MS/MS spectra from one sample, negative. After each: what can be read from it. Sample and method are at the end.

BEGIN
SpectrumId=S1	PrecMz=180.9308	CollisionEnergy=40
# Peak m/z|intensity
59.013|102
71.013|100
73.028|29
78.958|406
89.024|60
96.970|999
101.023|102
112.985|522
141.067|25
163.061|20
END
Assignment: Likely inorganic or metal-containing ion. The spectrum may be mixed. Elutes at 24 s.

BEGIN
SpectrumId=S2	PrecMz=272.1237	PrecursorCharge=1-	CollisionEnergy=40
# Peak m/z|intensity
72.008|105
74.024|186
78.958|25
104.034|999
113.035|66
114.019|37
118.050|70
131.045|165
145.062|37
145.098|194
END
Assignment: Formula candidates: C11H18N3O5- 0.81. Top candidate: [M-H]- of C11H19N3O5. Assuming C11H18N3O5-: main product ions: 145.098 C6H13N2O2-, 104.034 C3H6NO3-, 74.024 C2H4NO2-. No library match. Elutes at 24 s.

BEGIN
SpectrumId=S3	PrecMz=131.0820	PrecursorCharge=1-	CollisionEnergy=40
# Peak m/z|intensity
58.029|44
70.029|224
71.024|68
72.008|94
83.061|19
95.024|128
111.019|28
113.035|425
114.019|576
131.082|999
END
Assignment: Assigned ions: 72.008 C2H2NO2-, 71.024 C2H3N2O-, 70.029 C3H4NO-. The ion is C5H11N2O2-. The spectrum may be mixed. Elutes at 24 s.

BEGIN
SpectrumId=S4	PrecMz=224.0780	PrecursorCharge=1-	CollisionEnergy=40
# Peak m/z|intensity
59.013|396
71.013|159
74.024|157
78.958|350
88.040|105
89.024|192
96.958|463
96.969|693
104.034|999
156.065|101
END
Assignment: Fragments: 104.034 C3H6NO3-, 89.024 C3H5O3-, 71.013 C3H3O2-, 59.013 C2H3O2-. Ion formula probably C7H14NO7-. The spectrum may be mixed. Elutes at 24 s.

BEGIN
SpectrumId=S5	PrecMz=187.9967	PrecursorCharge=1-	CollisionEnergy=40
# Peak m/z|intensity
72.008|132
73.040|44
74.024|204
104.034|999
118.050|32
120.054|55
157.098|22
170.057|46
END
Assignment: Fragments with one fitting formula: 104.034 C3H6NO3-, 74.024 C2H4NO2-. Often a marker: 74.024 (glycinate); isomers are possible. Formula: undetermined. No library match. Elutes at 25 s.

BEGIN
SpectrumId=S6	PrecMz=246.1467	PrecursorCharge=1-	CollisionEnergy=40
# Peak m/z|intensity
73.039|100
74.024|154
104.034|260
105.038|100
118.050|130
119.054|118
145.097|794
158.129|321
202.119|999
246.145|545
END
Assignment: Peaks explained: 158.129 C7H16N3O-, 145.097 C6H13N2O2-, 104.034 C3H6NO3-, 74.024 C2H4NO2-. The ion is C10H20N3O4-. Likely class: Carboxylic acids and derivatives. Elutes at 24 s.

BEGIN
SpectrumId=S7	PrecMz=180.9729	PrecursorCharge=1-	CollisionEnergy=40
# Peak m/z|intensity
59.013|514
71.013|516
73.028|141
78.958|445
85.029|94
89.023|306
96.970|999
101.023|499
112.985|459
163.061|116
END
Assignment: Likely inorganic or metal-containing ion. This scan alone may not settle the call. The spectrum may be mixed. Elutes at 25 s.

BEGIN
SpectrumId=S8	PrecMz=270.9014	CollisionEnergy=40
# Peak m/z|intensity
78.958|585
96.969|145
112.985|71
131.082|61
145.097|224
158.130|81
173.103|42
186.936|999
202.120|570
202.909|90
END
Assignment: Likely inorganic or metal-containing ion. The spectrum may be mixed. Elutes at 24 s.
